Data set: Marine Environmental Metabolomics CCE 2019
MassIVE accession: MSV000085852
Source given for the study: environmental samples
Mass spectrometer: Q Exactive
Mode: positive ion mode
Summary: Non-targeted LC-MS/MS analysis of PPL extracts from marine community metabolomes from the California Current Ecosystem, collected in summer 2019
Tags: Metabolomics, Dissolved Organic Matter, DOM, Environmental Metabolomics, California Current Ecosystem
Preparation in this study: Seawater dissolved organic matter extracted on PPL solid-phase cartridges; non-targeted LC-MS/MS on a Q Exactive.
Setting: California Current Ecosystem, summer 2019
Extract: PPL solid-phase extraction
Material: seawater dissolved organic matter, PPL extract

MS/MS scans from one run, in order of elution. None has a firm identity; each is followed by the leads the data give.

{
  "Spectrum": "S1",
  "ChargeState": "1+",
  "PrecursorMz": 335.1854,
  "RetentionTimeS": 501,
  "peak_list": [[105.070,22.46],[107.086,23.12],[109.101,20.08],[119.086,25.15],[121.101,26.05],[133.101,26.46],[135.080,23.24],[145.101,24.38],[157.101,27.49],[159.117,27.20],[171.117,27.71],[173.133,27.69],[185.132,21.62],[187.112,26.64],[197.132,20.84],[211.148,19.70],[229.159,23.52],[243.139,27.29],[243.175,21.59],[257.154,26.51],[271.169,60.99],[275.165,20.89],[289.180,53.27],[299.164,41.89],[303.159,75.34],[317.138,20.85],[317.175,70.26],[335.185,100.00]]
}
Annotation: The ion is C19H27O5+. (p = 1.00).
Peak assignments: 335.185 C19H27O5+ precursor; 317.175 C19H25O4+ loss of H2O; 299.164 C19H23O3+ loss of 2 H2O; 289.180 C18H25O3+ loss of CH2O2; 275.165 C17H23O3+ loss of C2H4O2; 271.169 C18H23O2+ loss of CH2O2 + H2O; 257.154 C17H21O2+ loss of C2H6O3; 243.175 C17H23O+ loss of C2H4O4; 243.139 C16H19O2+ loss of C3H8O3; 229.159 C16H21O+; 211.148 C16H19+; 197.132 C15H17+; 187.112 C13H15O+; 185.132 C14H17+; 173.133 C13H17+; 171.117 C13H15+; 159.117 C12H15+; 157.101 C12H13+; 145.101 C11H13+; 135.080 C9H11O+; 133.101 C10H13+; 121.101 C9H13+; 119.086 C9H11+; 109.101 C8H13+; 107.086 C8H11+; 105.070 C8H9+

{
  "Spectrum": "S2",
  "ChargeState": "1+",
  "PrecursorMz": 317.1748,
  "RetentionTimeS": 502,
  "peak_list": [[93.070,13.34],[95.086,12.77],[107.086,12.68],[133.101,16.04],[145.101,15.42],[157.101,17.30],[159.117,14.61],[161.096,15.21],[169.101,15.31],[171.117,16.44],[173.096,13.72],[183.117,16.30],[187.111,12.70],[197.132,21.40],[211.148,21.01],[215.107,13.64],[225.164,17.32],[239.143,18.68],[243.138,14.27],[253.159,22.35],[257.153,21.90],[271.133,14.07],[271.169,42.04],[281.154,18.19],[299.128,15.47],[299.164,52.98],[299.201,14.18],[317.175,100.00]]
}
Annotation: Likely formula C19H24O4 ([M+H]+, ion C19H25O4+). (p = 0.75).
Peak assignments: 317.175 C19H25O4+ precursor; 299.164 C19H23O3+ loss of H2O; 281.154 C19H21O2+ loss of 2 H2O; 271.169 C18H23O2+ loss of CH2O2; 271.133 C17H19O3+ loss of C2H6O; 253.159 C18H21O+ loss of CH2O2 + H2O; 239.143 C17H19O+ loss of C2H6O3; 225.164 C17H21+ loss of C2H4O4; 215.107 C14H15O2+; 211.148 C16H19+; 197.132 C15H17+; 183.117 C14H15+; 173.096 C12H13O+; 171.117 C13H15+; 169.101 C13H13+; 161.096 C11H13O+; 159.117 C12H15+; 157.101 C12H13+; 145.101 C11H13+; 133.101 C10H13+; 107.086 C8H11+; 95.086 C7H11+; 93.070 C7H9+

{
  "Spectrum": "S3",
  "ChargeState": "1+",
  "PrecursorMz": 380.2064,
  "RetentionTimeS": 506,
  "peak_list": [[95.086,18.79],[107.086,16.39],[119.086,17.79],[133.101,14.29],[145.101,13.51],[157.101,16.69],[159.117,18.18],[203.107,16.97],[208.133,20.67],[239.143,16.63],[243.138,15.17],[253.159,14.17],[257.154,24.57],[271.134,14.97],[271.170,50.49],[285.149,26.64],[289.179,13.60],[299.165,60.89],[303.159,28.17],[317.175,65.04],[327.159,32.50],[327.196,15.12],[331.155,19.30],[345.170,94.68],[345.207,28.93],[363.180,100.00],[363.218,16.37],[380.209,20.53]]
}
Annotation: The ion is C20H30NO6+. (p = 1.00).
Peak assignments: 380.209 C20H30NO6+ precursor; 345.170 C20H25O5+ loss of H2O + NH3; 331.155 C19H23O5+ loss of CH7NO; 317.175 C19H25O4+ loss of CH5NO2; 303.159 C18H23O4+ loss of C2H7NO2; 299.165 C19H23O3+ loss of CH7NO3; 285.149 C18H21O3+ loss of C2H9NO3; 271.170 C18H23O2+; 271.134 C17H19O3+; 257.154 C17H21O2+; 253.159 C18H21O+; 243.138 C16H19O2+; 239.143 C17H19O+; 208.133 C12H18NO2+; 203.107 C13H15O2+; 159.117 C12H15+; 157.101 C12H13+; 145.101 C11H13+; 133.101 C10H13+; 119.086 C9H11+; 107.086 C8H11+; 95.086 C7H11+

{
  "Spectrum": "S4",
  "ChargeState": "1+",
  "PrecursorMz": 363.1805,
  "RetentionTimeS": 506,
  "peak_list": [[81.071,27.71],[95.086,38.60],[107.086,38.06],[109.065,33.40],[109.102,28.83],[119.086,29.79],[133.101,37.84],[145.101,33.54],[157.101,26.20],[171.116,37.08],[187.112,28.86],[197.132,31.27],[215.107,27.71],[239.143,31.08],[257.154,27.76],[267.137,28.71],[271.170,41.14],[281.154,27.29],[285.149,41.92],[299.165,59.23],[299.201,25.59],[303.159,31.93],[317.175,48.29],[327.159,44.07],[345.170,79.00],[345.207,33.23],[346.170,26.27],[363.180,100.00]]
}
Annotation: Likely formula C20H26O6 ([M+H]+, ion C20H27O6+). (p = 0.91).
Peak assignments: 363.180 C20H27O6+ precursor; 327.159 C20H23O4+ loss of 2 H2O; 317.175 C19H25O4+ loss of CH2O2; 303.159 C18H23O4+ loss of C2H4O2; 299.165 C19H23O3+ loss of CH2O2 + H2O; 285.149 C18H21O3+ loss of C2H6O3; 281.154 C19H21O2+ loss of CH6O4; 271.170 C18H23O2+ loss of C2H4O4; 257.154 C17H21O2+; 239.143 C17H19O+; 215.107 C14H15O2+; 197.132 C15H17+; 187.112 C13H15O+; 157.101 C12H13+; 145.101 C11H13+; 133.101 C10H13+; 119.086 C9H11+; 109.102 C8H13+; 109.065 C7H9O+; 107.086 C8H11+; 95.086 C7H11+; 81.071 C6H9+

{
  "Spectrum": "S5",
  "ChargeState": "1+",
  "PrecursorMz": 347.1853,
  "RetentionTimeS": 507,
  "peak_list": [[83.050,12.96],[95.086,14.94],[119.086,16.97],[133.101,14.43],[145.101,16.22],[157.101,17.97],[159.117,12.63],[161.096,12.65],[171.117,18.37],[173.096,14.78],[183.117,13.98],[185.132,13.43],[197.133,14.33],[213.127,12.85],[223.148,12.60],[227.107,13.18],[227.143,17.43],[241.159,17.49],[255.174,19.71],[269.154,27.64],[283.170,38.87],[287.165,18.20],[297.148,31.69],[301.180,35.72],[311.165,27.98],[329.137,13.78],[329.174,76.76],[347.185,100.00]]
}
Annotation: The ion is C20H27O5+. (p = 1.00).
Peak assignments: 347.185 C20H27O5+ precursor; 311.165 C20H23O3+ loss of 2 H2O; 301.180 C19H25O3+ loss of CH2O2; 287.165 C18H23O3+ loss of C2H4O2; 283.170 C19H23O2+ loss of CH2O2 + H2O; 269.154 C18H21O2+ loss of C2H6O3; 241.159 C17H21O+; 227.143 C16H19O+; 227.107 C15H15O2+; 223.148 C17H19+; 213.127 C15H17O+; 197.133 C15H17+; 185.132 C14H17+; 183.117 C14H15+; 173.096 C12H13O+; 171.117 C13H15+; 161.096 C11H13O+; 159.117 C12H15+; 157.101 C12H13+; 145.101 C11H13+; 133.101 C10H13+; 119.086 C9H11+; 95.086 C7H11+; 83.050 C5H7O+

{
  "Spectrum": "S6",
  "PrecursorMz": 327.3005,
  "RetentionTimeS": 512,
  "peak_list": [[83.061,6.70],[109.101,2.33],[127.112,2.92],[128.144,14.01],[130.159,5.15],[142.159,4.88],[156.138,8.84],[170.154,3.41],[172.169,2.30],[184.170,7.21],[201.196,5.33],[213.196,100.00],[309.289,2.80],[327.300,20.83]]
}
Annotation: Likely formula C19H38N2O2 ([M+H]+, ion C19H39N2O2+). (p = 0.88).
Peak assignments: 327.300 C19H39N2O2+ precursor; 213.196 C12H25N2O+; 201.196 C11H25N2O+; 184.170 C11H22NO+; 156.138 C9H18NO+; 142.159 C9H20N+; 130.159 C8H20N+; 128.144 C8H18N+; 83.061 C4H7N2+

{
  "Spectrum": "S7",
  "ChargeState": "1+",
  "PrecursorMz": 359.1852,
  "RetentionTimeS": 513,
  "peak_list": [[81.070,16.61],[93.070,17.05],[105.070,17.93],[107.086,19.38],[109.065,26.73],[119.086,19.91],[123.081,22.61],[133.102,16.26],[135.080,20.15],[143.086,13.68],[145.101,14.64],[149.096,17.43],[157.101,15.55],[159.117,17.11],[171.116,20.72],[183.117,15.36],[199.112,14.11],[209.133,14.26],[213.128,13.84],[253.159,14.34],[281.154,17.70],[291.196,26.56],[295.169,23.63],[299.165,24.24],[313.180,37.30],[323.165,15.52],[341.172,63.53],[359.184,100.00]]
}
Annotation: The ion is C21H27O5+. (p = 1.00).
Peak assignments: 359.184 C21H27O5+ precursor; 323.165 C21H23O3+ loss of 2 H2O; 299.165 C19H23O3+ loss of C2H4O2; 295.169 C20H23O2+ loss of CH2O2 + H2O; 281.154 C19H21O2+ loss of C2H6O3; 253.159 C18H21O+; 213.128 C15H17O+; 209.133 C16H17+; 199.112 C14H15O+; 183.117 C14H15+; 159.117 C12H15+; 157.101 C12H13+; 149.096 C10H13O+; 145.101 C11H13+; 143.086 C11H11+; 133.102 C10H13+; 123.081 C8H11O+; 119.086 C9H11+; 109.065 C7H9O+; 107.086 C8H11+; 105.070 C8H9+; 93.070 C7H9+; 81.070 C6H9+

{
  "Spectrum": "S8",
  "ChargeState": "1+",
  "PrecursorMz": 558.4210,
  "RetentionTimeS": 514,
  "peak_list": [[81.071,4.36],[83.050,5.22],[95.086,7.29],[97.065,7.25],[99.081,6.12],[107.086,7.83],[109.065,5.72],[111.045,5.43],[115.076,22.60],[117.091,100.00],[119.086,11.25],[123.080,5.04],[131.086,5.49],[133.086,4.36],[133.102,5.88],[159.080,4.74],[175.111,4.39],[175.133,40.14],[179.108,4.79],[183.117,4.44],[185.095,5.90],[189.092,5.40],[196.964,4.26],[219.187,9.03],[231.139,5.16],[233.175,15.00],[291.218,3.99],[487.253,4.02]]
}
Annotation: [M+NH4]+ of C27H56O10; probably PPG (9), CC(O)COC(C)COC(C)COC(C)COC(C)COC(C)COC(C)COC(C)COC(C)CO or a near isomer. Likely class: Organooxygen compounds. (p = 0.75).
Structure candidates for C27H56O10 [M+NH4]+, most likely first: 33% PPG (9), CC(O)COC(C)COC(C)COC(C)COC(C)COC(C)COC(C)COC(C)COC(C)CO; 67% something else
Peak assignments: 233.175 C12H25O4+; 231.139 C15H19O2+; 189.092 C12H13O2+; 183.117 C14H15+; 179.108 C11H15O2+; 175.133 C9H19O3+; 159.080 C11H11O+; 133.102 C10H13+; 133.086 C6H13O3+; 131.086 C10H11+; 123.080 C8H11O+; 119.086 C9H11+; 117.091 C6H13O2+; 115.076 C6H11O2+; 111.045 C6H7O2+; 109.065 C7H9O+; 107.086 C8H11+; 99.081 C6H11O+; 97.065 C6H9O+; 95.086 C7H11+; 83.050 C5H7O+; 81.071 C6H9+

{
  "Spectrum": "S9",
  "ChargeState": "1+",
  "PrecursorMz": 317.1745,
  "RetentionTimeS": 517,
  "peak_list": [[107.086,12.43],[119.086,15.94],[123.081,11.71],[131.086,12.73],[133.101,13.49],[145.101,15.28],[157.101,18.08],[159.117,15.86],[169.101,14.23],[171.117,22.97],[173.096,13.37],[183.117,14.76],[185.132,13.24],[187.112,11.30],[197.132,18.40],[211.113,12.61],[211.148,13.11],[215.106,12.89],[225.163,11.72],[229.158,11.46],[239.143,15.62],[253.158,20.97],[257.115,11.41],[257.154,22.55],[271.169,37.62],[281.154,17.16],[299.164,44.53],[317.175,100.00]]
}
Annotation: Likely formula C19H24O4 ([M+H]+, ion C19H25O4+). (p = 0.75).
Peak assignments: 317.175 C19H25O4+ precursor; 271.169 C18H23O2+ loss of CH2O2; 257.154 C17H21O2+ loss of C2H4O2; 211.113 C15H15O+; 197.132 C15H17+; 187.112 C13H15O+; 185.132 C14H17+; 183.117 C14H15+; 173.096 C12H13O+; 171.117 C13H15+; 169.101 C13H13+; 159.117 C12H15+; 157.101 C12H13+; 145.101 C11H13+; 133.101 C10H13+; 131.086 C10H11+; 123.081 C8H11O+; 119.086 C9H11+; 107.086 C8H11+

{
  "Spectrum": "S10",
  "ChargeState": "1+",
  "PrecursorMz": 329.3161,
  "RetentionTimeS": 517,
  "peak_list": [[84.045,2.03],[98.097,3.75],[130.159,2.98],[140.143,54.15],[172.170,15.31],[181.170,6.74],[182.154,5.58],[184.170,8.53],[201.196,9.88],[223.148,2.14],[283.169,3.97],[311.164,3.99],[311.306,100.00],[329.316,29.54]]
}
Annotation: Likely formula C19H40N2O2 ([M+H]+, ion C19H41N2O2+).

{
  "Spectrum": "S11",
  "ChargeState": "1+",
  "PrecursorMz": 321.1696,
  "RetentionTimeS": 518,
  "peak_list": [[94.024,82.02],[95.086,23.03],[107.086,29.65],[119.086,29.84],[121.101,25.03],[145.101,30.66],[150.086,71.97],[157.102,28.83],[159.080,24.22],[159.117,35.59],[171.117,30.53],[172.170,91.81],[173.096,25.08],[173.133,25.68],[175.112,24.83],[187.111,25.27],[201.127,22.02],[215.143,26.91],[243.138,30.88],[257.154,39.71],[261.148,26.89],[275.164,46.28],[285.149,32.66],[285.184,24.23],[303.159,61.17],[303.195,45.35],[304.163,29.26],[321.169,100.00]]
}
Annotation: The ion is C18H25O5+. (p = 0.91).
Peak assignments: 321.169 C18H25O5+ precursor; 285.149 C18H21O3+ loss of 2 H2O; 275.164 C17H23O3+ loss of CH2O2; 257.154 C17H21O2+ loss of CH2O2 + H2O; 243.138 C16H19O2+ loss of C2H6O3; 215.143 C15H19O+; 187.111 C13H15O+; 175.112 C12H15O+; 173.133 C13H17+; 173.096 C12H13O+; 171.117 C13H15+; 159.117 C12H15+; 159.080 C11H11O+; 157.102 C12H13+; 145.101 C11H13+; 121.101 C9H13+; 119.086 C9H11+; 107.086 C8H11+; 95.086 C7H11+

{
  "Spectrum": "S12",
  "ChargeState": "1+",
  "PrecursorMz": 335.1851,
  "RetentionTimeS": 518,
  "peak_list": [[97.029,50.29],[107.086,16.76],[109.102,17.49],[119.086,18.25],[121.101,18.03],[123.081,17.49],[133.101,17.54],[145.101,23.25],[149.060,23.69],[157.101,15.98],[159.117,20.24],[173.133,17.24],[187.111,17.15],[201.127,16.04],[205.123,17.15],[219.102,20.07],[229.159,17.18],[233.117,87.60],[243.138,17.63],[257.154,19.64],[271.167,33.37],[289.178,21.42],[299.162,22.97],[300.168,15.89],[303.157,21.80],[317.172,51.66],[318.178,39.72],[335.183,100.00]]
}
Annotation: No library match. No confident formula. Precursor loses C6H10O5 to 173.133. Low-mass fragments fit 173.133 C13H17+, 157.101 C12H13+, 145.101 C11H13+, 133.101 C10H13+, 123.081 C8H11O+, 121.101 C9H13+, 119.086 C9H11+, 109.102 C8H13+, 107.086 C8H11+, 97.029 C5H5O2+.

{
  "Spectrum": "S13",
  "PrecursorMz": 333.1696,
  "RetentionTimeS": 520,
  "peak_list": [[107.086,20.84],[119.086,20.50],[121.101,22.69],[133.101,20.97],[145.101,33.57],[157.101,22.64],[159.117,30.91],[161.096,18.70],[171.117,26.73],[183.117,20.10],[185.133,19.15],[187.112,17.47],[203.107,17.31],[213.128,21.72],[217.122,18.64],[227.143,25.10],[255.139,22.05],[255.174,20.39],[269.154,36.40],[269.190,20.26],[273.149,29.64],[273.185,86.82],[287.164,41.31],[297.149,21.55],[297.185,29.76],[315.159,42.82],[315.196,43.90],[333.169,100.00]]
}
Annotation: The ion is C19H25O5+. This scan alone may not settle the call. (p = 0.97).
Peak assignments: 333.169 C19H25O5+ precursor; 297.149 C19H21O3+ loss of 2 H2O; 287.164 C18H23O3+ loss of CH2O2; 273.149 C17H21O3+ loss of C2H4O2; 269.154 C18H21O2+ loss of CH2O2 + H2O; 255.174 C18H23O+ loss of CH2O4; 255.139 C17H19O2+ loss of C2H6O3; 227.143 C16H19O+; 217.122 C14H17O2+; 213.128 C15H17O+; 203.107 C13H15O2+; 187.112 C13H15O+; 185.133 C14H17+; 183.117 C14H15+; 171.117 C13H15+; 161.096 C11H13O+; 159.117 C12H15+; 157.101 C12H13+; 145.101 C11H13+; 133.101 C10H13+; 121.101 C9H13+; 119.086 C9H11+; 107.086 C8H11+

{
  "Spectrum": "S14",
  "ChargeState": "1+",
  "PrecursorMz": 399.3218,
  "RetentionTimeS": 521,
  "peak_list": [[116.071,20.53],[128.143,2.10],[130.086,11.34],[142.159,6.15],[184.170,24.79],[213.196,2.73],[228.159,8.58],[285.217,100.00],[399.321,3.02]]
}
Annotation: Ion formula probably C22H43N2O4+.

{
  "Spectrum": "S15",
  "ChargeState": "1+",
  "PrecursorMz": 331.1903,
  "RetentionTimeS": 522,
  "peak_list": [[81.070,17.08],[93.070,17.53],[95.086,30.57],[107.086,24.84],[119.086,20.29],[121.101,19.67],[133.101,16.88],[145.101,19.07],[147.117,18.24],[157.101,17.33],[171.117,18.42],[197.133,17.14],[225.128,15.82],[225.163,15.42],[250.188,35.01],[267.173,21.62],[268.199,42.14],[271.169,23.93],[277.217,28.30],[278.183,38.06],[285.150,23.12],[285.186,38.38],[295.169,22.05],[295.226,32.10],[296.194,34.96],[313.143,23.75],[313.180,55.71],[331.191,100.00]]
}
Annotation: Likely formula C20H26O4 ([M+H]+, ion C20H27O4+). (p = 0.72).
Peak assignments: 331.191 C20H27O4+ precursor; 313.180 C20H25O3+ loss of H2O; 295.169 C20H23O2+ loss of 2 H2O; 285.186 C19H25O2+ loss of CH2O2; 285.150 C18H21O3+ loss of C2H6O; 271.169 C18H23O2+ loss of C2H4O2; 225.128 C16H17O+; 197.133 C15H17+; 171.117 C13H15+; 157.101 C12H13+; 147.117 C11H15+; 145.101 C11H13+; 133.101 C10H13+; 121.101 C9H13+; 119.086 C9H11+; 107.086 C8H11+; 95.086 C7H11+; 93.070 C7H9+; 81.070 C6H9+

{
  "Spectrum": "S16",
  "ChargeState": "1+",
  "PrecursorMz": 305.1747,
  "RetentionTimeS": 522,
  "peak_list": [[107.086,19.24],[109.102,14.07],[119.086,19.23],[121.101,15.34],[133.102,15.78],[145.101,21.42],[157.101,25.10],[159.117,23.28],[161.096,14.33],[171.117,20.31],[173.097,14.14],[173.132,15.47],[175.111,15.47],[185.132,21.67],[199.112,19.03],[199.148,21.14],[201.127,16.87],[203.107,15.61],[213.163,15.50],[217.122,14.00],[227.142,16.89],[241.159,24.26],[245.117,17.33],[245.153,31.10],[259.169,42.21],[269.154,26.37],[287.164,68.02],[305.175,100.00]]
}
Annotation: The ion is C18H25O4+. (p = 1.00).
Peak assignments: 305.175 C18H25O4+ precursor; 269.154 C18H21O2+ loss of 2 H2O; 259.169 C17H23O2+ loss of CH2O2; 241.159 C17H21O+ loss of CH2O2 + H2O; 217.122 C14H17O2+ loss of C4H8O2; 203.107 C13H15O2+; 201.127 C14H17O+; 199.148 C15H19+; 199.112 C14H15O+; 185.132 C14H17+; 175.111 C12H15O+; 173.132 C13H17+; 173.097 C12H13O+; 171.117 C13H15+; 161.096 C11H13O+; 159.117 C12H15+; 157.101 C12H13+; 145.101 C11H13+; 133.102 C10H13+; 121.101 C9H13+; 119.086 C9H11+; 109.102 C8H13+; 107.086 C8H11+

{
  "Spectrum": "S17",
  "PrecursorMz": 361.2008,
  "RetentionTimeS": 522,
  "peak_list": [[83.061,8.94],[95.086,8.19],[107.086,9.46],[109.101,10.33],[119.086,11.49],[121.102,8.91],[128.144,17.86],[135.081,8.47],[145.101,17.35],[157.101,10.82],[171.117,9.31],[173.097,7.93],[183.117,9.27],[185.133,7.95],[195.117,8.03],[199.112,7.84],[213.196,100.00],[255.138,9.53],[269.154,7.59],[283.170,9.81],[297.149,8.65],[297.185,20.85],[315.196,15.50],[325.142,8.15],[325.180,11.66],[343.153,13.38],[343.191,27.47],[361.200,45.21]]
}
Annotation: The ion is C21H29O5+.

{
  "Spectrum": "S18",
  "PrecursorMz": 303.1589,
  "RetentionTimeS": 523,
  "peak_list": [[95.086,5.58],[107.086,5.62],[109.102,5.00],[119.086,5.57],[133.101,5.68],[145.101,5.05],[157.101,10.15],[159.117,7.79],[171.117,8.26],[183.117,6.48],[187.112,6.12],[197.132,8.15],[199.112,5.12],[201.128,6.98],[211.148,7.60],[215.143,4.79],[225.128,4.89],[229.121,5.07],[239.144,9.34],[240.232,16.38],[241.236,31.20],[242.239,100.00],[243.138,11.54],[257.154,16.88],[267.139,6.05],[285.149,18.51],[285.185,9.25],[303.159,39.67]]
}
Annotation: The ion is C18H23O4+. Much of the strong signal is not assigned to this ion.

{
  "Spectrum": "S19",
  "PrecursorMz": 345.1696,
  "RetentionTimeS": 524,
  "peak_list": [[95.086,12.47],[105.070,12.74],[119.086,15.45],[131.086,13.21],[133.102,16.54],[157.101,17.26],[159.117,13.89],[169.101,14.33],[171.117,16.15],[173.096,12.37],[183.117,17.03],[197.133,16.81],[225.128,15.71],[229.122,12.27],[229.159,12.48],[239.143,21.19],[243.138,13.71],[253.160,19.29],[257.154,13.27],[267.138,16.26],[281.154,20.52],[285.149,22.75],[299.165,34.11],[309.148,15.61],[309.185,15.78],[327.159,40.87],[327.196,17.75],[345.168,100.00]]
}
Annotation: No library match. No confident formula. Precursor loses CH2O2 to 299.165, C2H4O2 to 285.149, CH2O2 + H2O to 281.154, C6H10O5 to 183.117. Low-mass fragments fit 173.096 C12H13O+, 169.101 C13H13+, 157.101 C12H13+, 133.102 C10H13+, 131.086 C10H11+, 119.086 C9H11+, 105.070 C8H9+, 95.086 C7H11+.
